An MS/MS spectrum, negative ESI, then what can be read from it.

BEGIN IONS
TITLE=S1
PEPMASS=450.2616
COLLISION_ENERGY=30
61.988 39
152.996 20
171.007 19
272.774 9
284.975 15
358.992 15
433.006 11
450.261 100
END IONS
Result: Best ion formula, uncertain: C21H41NO7P-. This scan alone may not settle the call. Confidence 0.75. The spectrum may be mixed. Elutes at 70 s.
Peak formulas, by exact mass: 450.261: C21H41NO7P- precursor | 171.007: C3H8O6P- | 152.996: C3H6O5P-

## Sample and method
Acquired on: Thermo Orbitrap ID-X Tribrid
Preparation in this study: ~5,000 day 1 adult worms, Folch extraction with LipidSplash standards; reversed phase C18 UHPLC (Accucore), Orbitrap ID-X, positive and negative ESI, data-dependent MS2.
Method: negative mode lipidomics, C18
Run type: pooled QC
Run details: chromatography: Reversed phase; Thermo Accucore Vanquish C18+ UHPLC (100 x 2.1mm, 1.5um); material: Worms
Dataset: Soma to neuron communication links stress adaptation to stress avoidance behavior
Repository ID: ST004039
